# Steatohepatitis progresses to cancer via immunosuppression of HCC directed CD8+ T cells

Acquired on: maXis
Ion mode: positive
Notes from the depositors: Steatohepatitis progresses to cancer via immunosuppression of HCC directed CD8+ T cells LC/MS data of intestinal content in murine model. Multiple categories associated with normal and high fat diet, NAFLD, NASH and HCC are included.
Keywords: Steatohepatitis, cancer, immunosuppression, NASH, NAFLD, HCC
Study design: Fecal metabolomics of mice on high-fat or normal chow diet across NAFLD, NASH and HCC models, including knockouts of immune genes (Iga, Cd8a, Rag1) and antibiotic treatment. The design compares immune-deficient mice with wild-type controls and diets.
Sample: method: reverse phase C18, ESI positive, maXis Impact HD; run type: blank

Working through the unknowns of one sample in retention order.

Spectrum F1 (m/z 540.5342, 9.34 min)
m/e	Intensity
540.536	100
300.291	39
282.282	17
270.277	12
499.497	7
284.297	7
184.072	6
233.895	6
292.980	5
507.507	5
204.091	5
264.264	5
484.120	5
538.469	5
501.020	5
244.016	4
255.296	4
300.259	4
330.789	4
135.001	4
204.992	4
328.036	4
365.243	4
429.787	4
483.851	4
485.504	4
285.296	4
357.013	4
Ion formula probably C34H70NO3+. This scan alone may not settle the call.

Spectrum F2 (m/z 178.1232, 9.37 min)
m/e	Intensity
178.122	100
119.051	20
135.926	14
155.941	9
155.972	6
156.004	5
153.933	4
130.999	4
The ion is C11H16NO+. This scan alone may not settle the call.

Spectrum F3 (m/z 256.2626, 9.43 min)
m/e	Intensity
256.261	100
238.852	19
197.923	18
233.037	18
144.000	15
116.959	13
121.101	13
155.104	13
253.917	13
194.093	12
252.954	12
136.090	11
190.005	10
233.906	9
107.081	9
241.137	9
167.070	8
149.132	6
Ion formula probably C16H34NO+. This scan alone may not settle the call. Some main peaks are unassigned, so the spectrum may be mixed.

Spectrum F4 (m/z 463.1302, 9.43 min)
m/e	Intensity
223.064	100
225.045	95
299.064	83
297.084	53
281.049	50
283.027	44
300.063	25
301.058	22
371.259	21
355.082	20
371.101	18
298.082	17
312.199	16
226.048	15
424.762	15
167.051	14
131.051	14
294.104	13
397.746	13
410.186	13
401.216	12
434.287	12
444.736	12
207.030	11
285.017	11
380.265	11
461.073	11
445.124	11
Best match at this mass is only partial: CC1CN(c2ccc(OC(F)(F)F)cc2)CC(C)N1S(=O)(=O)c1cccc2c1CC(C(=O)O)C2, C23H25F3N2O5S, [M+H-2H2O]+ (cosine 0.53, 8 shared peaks). No confident formula.

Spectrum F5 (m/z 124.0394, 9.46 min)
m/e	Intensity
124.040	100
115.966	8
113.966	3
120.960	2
Ion formula probably C6H6NO2+. This scan alone may not settle the call.

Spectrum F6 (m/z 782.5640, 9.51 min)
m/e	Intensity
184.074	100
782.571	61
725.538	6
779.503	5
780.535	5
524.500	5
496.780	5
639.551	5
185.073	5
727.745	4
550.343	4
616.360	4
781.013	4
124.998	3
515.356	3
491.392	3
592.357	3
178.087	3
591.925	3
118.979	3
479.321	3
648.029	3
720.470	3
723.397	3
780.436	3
Likely formula C44H80NO8P ([M+H]+, ion C44H81NO8P+). Estimated probability 0.90.
Peak assignments: 184.074 C5H15NO4P+; 782.571 C44H81NO8P+ (precursor)

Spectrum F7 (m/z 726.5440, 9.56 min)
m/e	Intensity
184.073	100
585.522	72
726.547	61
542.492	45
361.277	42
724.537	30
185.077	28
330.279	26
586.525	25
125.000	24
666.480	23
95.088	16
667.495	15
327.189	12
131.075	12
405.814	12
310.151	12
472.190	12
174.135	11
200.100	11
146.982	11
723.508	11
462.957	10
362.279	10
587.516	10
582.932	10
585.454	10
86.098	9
Ion formula probably C41H77NO7P+. Estimated probability 0.74.
Peak assignments: 86.098 C5H12N+; 125.000 C2H6O4P+; 184.073 C5H15NO4P+; 330.279 C22H36NO+; 542.492 C36H64NO2+; 585.522 C39H69O3+; 587.516 C35H72O4P+; 666.480 C38H69NO6P+; 726.547 C41H77NO7P+ (precursor)

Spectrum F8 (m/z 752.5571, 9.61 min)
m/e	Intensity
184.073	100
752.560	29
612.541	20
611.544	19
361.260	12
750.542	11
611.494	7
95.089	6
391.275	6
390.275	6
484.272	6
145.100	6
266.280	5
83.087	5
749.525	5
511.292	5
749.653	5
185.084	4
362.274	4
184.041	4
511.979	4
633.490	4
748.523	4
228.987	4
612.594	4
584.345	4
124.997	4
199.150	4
Ion formula probably C43H79NO7P+. Estimated probability 0.74.
Peak assignments: 83.087 C6H11+; 145.100 C11H13+; 184.073 C5H15NO4P+; 228.987 C8H6O6P+; 611.544 C41H71O3+; 752.560 C43H79NO7P+ (precursor)

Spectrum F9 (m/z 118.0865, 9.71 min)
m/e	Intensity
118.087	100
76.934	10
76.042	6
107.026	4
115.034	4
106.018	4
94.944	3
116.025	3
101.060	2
Ion formula probably C5H12NO2+.

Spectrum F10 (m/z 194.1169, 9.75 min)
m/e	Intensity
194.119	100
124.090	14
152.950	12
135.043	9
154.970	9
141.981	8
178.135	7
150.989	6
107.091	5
Ion formula probably C11H16NO2+. This scan alone may not settle the call.

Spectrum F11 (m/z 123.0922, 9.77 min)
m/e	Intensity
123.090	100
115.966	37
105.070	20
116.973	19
Ion formula probably C7H11N2+. This scan alone may not settle the call.

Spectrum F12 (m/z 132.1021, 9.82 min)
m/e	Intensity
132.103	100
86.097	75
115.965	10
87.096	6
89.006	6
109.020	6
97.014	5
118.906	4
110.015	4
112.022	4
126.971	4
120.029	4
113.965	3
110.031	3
Likely formula C6H13NO2 ([M+H]+, ion C6H14NO2+). This scan alone may not settle the call. Estimated probability 0.93.
Candidates for C6H13NO2 [M+H]+, with the chance of each: 0.47 Leucine, CC(C)CC(N)C(=O)O; 0.06 Isoleucine, CCC(C)C(N)C(=O)O; 0.47 not listed
Peak assignments: 86.097 C5H12N+; 132.103 C6H14NO2+ (precursor)

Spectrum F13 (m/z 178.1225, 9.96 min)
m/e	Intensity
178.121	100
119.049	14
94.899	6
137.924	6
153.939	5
Ion formula probably C11H16NO+.

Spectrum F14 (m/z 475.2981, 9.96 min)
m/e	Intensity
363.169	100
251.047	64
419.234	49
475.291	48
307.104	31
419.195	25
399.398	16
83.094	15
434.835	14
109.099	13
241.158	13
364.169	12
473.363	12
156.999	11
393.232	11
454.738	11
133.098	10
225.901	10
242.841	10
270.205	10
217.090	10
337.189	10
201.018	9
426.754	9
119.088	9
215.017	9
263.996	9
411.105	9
[M+H]+ of C28H43O4P; best candidate, uncertain: bis(2,4-ditert-butylphenyl) hydrogen phosphate, CC(C)(C)c1ccc(OP(=O)(O)Oc2ccc(C(C)(C)C)cc2C(C)(C)C)c(C(C)(C)C)c1. Class: Organic phosphoric acids and derivatives. This scan alone may not settle the call. Estimated probability 0.51.
Candidates for C28H43O4P [M+H]+, with the chance of each: 0.51 bis(2,4-ditert-butylphenyl) hydrogen phosphate, CC(C)(C)c1ccc(OP(=O)(O)Oc2ccc(C(C)(C)C)cc2C(C)(C)C)c(C(C)(C)C)c1; 0.49 not listed
Peak assignments: 337.189 C19H30O3P+; 363.169 C20H28O4P+; 419.234 C24H36O4P+

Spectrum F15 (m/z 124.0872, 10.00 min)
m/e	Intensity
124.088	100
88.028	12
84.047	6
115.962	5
Ion formula probably C6H10N3+. This scan alone may not settle the call.
